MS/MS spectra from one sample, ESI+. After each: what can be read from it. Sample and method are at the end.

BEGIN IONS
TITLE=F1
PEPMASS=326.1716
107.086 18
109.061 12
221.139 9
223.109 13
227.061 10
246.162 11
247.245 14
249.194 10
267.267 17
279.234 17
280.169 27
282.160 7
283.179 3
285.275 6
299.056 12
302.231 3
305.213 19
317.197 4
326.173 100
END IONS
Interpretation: Best ion formula, uncertain: C20H24NO3+. This scan alone may not settle the call. RT 1.9 min.

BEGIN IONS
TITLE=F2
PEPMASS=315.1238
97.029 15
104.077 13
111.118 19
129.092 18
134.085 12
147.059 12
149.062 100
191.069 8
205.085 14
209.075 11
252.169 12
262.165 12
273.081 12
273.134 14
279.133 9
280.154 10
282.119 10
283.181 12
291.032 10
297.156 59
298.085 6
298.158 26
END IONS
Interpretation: Best ion formula, uncertain: C18H19O5+. This scan alone may not settle the call. Much of the strong signal is not assigned to this ion. RT 2.1 min.

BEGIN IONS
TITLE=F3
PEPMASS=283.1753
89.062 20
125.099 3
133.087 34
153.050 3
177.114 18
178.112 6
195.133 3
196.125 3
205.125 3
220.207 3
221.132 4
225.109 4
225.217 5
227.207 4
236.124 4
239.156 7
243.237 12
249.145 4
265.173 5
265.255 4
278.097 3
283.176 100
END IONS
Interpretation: Tentatively Hexaethylene glycol, OCCOCCOCCOCCOCCOCCO (C12H26O7, [M+H]+). RT 2.1 min.

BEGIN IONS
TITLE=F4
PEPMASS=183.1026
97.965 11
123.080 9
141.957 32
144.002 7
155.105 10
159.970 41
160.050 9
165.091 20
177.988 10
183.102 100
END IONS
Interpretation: Best ion formula, uncertain: C10H15O3+. RT 2.0 min.

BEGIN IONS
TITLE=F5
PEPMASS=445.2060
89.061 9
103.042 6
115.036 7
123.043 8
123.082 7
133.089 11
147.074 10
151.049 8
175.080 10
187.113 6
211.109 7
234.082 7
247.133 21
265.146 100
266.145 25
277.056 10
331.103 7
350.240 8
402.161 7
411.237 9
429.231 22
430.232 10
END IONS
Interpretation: Composition C21H33O10+; not identified further. RT 2.5 min.

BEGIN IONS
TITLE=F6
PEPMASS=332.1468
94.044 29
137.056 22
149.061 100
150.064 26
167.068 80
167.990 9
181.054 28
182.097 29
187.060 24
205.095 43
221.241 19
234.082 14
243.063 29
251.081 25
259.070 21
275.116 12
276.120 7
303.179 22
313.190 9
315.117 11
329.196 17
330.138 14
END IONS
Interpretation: Best ion formula, uncertain: C18H22NO5+. This scan alone may not settle the call. RT 2.1 min.

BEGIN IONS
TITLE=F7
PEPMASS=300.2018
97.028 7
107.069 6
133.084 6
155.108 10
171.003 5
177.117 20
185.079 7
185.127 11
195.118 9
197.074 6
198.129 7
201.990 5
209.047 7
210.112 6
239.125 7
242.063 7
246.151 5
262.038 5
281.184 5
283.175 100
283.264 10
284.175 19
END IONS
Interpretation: Best ion formula, uncertain: C12H30NO7+. Another ion of the same compound would help confirm this. Estimated probability 0.67. RT 2.1 min.
Peak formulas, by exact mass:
  283.175: C12H27O7+ (loss of NH3)
  155.108: C9H15O2+
  107.069: C4H11O3+
  97.028: C5H5O2+

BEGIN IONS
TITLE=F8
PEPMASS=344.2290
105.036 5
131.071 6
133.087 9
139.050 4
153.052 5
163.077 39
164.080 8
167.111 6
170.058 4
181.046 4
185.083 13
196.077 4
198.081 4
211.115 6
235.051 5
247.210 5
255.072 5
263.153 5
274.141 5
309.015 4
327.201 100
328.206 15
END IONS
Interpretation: Tentatively heptaethylene glycol, OCCOCCOCCOCCOCCOCCOCCO (C14H30O8, [M+NH4]+). This scan alone may not settle the call. Estimated probability 0.56. RT 2.2 min.
Candidates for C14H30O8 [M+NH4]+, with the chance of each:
  heptaethylene glycol, OCCOCCOCCOCCOCCOCCOCCO: 0.56
  something else: 0.44
Peak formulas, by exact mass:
  327.201: C14H31O8+ (loss of NH3)
  133.087: C6H13O3+
  131.071: C6H11O3+

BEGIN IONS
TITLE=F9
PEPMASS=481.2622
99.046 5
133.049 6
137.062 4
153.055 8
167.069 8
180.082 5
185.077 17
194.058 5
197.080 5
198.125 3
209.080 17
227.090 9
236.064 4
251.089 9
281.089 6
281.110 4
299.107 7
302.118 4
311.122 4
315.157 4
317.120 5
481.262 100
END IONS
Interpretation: Best ion formula, uncertain: C20H42NaO11+. Another ion of the same compound would help confirm this. RT 2.2 min.

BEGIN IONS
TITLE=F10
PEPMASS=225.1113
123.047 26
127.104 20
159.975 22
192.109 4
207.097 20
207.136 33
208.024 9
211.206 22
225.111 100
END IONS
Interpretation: Best ion formula, uncertain: C12H17O4+. RT 1.9 min.

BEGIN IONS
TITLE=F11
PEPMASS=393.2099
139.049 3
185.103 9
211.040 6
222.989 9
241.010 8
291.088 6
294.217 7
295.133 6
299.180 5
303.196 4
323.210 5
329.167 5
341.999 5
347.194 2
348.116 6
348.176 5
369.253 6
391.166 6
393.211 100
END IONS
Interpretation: Best ion formula, uncertain: C16H34NaO9+. Another ion of the same compound would help confirm this. RT 2.0 min.

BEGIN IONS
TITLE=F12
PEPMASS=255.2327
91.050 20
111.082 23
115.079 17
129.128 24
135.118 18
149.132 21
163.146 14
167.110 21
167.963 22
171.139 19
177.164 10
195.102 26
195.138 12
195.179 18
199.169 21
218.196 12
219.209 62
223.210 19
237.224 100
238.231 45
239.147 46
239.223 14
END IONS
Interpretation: Likely formula C16H30O2 ([M+H]+, ion C16H31O2+). RT 1.7 min.

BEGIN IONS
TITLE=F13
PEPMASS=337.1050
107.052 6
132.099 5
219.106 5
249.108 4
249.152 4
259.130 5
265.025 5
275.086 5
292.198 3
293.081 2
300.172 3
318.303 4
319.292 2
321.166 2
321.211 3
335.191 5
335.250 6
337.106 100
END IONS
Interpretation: Best ion formula, uncertain: C15H22KO6+. Another ion of the same compound would help confirm this. RT 2.5 min.

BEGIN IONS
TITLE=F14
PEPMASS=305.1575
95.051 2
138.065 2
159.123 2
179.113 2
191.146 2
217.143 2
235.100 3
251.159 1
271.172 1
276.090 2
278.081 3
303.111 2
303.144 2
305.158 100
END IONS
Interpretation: Composition C12H26NaO7+; not identified further. Another ion of the same compound would help confirm this. RT 2.1 min.

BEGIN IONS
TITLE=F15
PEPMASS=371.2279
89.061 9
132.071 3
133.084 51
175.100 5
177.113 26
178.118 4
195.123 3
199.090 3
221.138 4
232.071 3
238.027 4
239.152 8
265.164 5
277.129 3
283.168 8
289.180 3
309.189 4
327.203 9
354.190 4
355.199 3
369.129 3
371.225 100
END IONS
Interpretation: Likely Octaethylene glycol, OCCOCCOCCOCCOCCOCCOCCOCCO (C16H34O9, [M+H]+). Likely class: Organooxygen compounds. Estimated probability 0.81. RT 2.5 min.
Candidates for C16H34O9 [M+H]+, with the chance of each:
  Octaethylene glycol, OCCOCCOCCOCCOCCOCCOCCOCCO: 0.81
  something else: 0.19
Peak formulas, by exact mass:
  371.225: C16H35O9+ (precursor)
  327.203: C14H31O8+ (loss of C2H4O)
  309.189: C14H29O7+ (piece *CCOCCOCCOCCOCCOCCOCCO)
  265.164: C12H25O6+ (piece *CCOCCOCCOCCOCCOCCO)
  221.138: C10H21O5+ (piece *CCOCCOCCOCCOCCO)
  195.123: C8H19O5+ (piece *OCCOCCOCCOCCO)
  177.113: C8H17O4+ (piece *CCOCCOCCOCCO)
  133.084: C6H13O3+ (piece *CCOCCOCCO)
  89.061: C4H9O2+ (piece *CCOCCO)

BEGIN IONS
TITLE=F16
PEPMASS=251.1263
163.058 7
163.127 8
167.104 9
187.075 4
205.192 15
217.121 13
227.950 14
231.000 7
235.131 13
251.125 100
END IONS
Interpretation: Best ion formula, uncertain: C12H20NaO4+. This scan alone may not settle the call. RT 2.3 min.

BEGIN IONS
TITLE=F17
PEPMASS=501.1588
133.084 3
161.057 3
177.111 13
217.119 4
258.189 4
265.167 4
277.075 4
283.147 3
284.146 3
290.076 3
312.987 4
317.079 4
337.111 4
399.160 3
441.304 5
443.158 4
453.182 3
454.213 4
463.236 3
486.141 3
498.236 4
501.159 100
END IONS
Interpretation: Best ion formula, uncertain: C20H30NaO13+. This scan alone may not settle the call. RT 2.2 min.

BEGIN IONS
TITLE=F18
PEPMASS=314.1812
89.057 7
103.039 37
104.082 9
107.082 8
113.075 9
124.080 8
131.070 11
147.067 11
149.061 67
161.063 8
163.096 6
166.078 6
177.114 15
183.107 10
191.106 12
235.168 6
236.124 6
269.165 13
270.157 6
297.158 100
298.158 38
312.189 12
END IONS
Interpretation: Composition C12H28NO8+; not identified further. This scan alone may not settle the call. RT 2.1 min.

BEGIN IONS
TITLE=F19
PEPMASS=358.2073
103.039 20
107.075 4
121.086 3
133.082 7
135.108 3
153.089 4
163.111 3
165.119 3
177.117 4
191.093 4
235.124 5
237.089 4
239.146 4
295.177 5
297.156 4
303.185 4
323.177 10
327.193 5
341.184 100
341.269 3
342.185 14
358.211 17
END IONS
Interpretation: Likely formula C15H27N5O5 ([M+H]+, ion C15H28N5O5+). RT 2.3 min.

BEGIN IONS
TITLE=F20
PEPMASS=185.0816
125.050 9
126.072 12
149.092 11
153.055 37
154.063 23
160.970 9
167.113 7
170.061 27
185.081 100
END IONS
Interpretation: Composition C9H13O4+; not identified further. This scan alone may not settle the call. RT 2.2 min.

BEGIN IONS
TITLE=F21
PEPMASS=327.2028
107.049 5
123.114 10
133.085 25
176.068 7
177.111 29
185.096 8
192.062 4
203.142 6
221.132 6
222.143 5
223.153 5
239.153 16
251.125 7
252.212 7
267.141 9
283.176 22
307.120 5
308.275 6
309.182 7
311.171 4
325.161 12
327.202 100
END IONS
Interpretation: Best ion formula, uncertain: C14H31O8+. This scan alone may not settle the call. RT 2.2 min.

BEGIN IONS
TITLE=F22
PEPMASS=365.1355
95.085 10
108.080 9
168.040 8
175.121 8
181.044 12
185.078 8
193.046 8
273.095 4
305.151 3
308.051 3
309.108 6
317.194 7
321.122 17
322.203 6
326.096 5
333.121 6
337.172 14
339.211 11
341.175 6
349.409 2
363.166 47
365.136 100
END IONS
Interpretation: Best ion formula, uncertain: C20H22NaO5+. Another ion of the same compound would help confirm this. RT 2.0 min.

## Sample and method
Species: Homo sapiens
Mass spectrometer: maXis
Preparation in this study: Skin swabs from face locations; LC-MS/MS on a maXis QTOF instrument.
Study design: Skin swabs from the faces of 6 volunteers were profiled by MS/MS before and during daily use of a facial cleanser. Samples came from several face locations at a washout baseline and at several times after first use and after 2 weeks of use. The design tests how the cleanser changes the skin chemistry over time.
Sample metadata: treatment: Colgate facial cleanser; material: facial skin swab; time: day 1, 0 hours after first use
Project: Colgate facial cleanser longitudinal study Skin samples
Keywords: Facial cleanser, skin, temporal
